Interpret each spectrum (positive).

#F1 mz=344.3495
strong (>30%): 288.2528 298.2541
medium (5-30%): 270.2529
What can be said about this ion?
Best ion formula, uncertain: C21H46NO2+. Much of the strong signal is not assigned to this ion. RT 24.0 min.

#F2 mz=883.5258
strong (>30%): 623.5027 [C34H71O9+]
medium (5-30%): 367.2249 [C24H31O3+] 313.2266
weak (<5%): 865.5698 311.2418 293.1906
Identity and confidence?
A weak lead: PI 38:6, C47H79O13P, [M+H]+. A better scan would help confirm this. (p = 0.66). RT 24.1 min.

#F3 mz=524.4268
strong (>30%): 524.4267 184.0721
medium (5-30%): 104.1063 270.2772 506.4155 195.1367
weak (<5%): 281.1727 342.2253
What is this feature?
Losses from the precursor: H2O to 506.4155. Fragments with one fitting formula: 104.1063 C5H14NO+. Commonly read as 104.1063 (choline), though other structures fit. RT 24.1 min.

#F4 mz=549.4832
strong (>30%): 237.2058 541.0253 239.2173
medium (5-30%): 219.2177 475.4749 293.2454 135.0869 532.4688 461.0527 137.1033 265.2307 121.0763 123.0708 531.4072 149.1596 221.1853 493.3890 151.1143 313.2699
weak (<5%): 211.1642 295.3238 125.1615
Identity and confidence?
The ion is C35H65O4+. A better scan would help confirm this. RT 24.2 min.

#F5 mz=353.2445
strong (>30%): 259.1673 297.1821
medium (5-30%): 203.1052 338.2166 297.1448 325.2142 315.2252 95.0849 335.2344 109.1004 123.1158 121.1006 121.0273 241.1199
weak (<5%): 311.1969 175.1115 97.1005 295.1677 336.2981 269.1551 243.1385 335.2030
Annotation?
Losses from the precursor: C2H4 to 325.2142, C4H8 to 297.1821. Formula candidates: C24H33O2+, score 0.90. Assuming C24H33O2+: main product ions: 335.2344 C24H31O+, 325.2142 C22H29O2+, 297.1821 C20H25O2+, 295.1677 C20H23O2+, 259.1673 C17H23O2+, 241.1199 C16H17O2+, 203.1052 C13H15O2+, 123.1158 C9H15+, 121.1006 C9H13+, 121.0273 C7H5O2+, 109.1004 C8H13+, 97.1005 C7H13+, 95.0849 C7H11+. RT 24.2 min.

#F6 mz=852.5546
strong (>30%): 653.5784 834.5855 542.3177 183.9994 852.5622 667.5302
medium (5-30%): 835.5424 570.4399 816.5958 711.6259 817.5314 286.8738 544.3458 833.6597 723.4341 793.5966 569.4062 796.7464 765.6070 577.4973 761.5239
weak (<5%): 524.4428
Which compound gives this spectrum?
Best ion formula, uncertain: C43H83NO13P+. A better scan would help confirm this. RT 24.4 min.

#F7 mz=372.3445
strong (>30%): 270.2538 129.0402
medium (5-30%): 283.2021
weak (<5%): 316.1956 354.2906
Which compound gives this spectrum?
Best ion formula, uncertain: C22H46NO3+. (p = 0.74). RT 24.6 min.

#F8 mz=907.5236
strong (>30%): 647.5333
medium (5-30%): 282.9805 [C5H9NaO10P+] 625.5311
weak (<5%): 648.1942 665.5600
Identity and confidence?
Likely formula C47H81O13P ([M+Na]+, ion C47H81NaO13P+). A better scan would help confirm this. (p = 0.76). RT 24.7 min.

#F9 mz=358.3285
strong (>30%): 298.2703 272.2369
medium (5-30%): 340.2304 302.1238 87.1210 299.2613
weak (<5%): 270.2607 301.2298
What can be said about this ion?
Best ion formula, uncertain: C21H44NO3+. RT 24.7 min.

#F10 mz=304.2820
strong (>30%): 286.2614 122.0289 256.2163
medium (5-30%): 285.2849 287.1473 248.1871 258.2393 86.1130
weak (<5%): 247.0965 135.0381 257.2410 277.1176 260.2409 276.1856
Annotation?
The ion is C17H38NO3+. A better scan would help confirm this. Much of the strong signal is not assigned to this ion. RT 24.7 min.

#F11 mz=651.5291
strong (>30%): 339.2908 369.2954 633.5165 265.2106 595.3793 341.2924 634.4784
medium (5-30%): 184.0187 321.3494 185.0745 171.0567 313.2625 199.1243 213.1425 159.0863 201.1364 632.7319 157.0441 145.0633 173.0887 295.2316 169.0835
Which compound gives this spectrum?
Best ion formula, uncertain: C43H71O4+. A better scan would help confirm this. Much of the strong signal is not assigned to this ion. RT 24.8 min.

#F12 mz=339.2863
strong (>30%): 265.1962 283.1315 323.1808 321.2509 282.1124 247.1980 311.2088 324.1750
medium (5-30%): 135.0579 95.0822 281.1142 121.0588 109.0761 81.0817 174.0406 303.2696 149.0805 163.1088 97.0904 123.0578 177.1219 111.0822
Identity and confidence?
Best ion formula, uncertain: C21H39O3+. A better scan would help confirm this. Much of the strong signal is not assigned to this ion. RT 24.8 min.

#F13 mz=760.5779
strong (>30%): 184.0224 [C7H6NO5+]
medium (5-30%): 575.5249 743.5688 700.6107
weak (<5%): 742.5075
What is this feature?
Best ion formula, uncertain: C42H83NO8P+. (p = 0.65). RT 24.9 min.

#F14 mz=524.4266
strong (>30%): 506.4187 [C31H56NO4+ (loss of H2O)] 507.4440 270.2396 [C16H32NO2+]
medium (5-30%): 281.1357 [C15H21O5+]
weak (<5%): 195.0892 271.2111 342.1985
What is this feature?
Probably Cer 31:3;O4, C31H57NO5, as [M+H]+. (p = 0.76). RT 25.1 min.

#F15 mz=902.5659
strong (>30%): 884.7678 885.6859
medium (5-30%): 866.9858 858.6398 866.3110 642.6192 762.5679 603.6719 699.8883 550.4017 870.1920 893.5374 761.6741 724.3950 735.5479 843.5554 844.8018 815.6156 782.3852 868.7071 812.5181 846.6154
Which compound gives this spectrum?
Best ion formula, uncertain: C47H85NO13P+. A better scan would help confirm this. Much of the strong signal is not assigned to this ion. RT 25.2 min.

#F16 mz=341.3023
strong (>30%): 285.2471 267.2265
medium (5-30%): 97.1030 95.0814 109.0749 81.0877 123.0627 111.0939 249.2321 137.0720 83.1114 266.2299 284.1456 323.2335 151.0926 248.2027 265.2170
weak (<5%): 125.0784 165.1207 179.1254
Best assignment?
The ion is C21H41O3+. A better scan would help confirm this. Much of the strong signal is not assigned to this ion. RT 25.4 min.

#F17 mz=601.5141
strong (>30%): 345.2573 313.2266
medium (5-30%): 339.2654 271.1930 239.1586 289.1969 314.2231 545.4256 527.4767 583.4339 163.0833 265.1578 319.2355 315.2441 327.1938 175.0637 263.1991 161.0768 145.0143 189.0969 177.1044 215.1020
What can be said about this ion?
Best ion formula, uncertain: C39H69O4+. A better scan would help confirm this. Much of the strong signal is not assigned to this ion. RT 25.4 min.

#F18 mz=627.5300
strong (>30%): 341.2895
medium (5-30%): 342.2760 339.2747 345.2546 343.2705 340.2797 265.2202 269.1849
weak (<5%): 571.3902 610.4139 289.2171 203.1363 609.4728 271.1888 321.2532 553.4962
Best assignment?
The ion is C41H71O4+. A better scan would help confirm this. Much of the strong signal is not assigned to this ion. RT 25.5 min.

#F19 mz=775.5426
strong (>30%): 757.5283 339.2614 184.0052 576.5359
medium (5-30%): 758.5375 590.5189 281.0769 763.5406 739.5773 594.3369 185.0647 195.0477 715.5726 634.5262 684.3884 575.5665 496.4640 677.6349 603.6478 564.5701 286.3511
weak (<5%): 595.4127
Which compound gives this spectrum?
Best ion formula, uncertain: C42H80O10P+. A better scan would help confirm this. RT 25.7 min.

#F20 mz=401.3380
strong (>30%): 383.3281 [C27H43O+ (loss of H2O)]
medium (5-30%): 365.3043 257.1591
weak (<5%): 345.1613 343.2303
Identity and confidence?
Likely formula C27H44O2 ([M+H]+, ion C27H45O2+). (p = 0.87). RT 25.7 min.
Structure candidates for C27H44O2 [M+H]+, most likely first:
  Colestolone, CC(C)CCCC(C)C1CC(=O)C2=C3CCC4CC(O)CCC4(C)C3CCC21C 0.39
  CC(C)CCCC(C)C1CCC2C3=C(CCC21C)C1(C)CCC(O)CC1CC3=O 0.14
  cholesta-5,7-dien-3beta,4beta-diol, CC(C)CCCC(C)C1CCC2C3=CC=C4C(O)C(O)CCC4(C)C3CCC21C 0.12
  CC(C)CCCC(C)C1CCC2=C3C(=O)CC4CC(O)CCC4(C)C3CCC21C 0.09
  CC(C)CCCC(C)C1CCC2C3=C(C(=O)CC21C)C1(C)CCC(O)CC1CC3 0.08
  not listed 0.18

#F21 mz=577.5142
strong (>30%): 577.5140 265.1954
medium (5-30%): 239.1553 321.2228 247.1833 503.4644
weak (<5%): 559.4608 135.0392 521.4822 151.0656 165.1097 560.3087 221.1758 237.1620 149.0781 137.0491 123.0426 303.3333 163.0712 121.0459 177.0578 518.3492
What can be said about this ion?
The ion is C37H69O4+. A better scan would help confirm this. RT 25.7 min.

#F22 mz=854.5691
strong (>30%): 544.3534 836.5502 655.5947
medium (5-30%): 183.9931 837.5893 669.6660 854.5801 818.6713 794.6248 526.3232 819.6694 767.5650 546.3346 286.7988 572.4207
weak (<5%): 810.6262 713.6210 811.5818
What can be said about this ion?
Best ion formula, uncertain: C43H85NO13P+. A better scan would help confirm this. RT 25.8 min.

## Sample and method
Source: Homo sapiens
Instrument: LTQ Orbitrap Velos
Preparation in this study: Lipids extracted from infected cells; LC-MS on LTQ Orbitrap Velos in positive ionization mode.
Strain: 2B4
Method: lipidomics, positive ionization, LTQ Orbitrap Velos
Material: cells
Treatment: mock infection
Time: 0 h post-infection
Dose: MOI 5
Study: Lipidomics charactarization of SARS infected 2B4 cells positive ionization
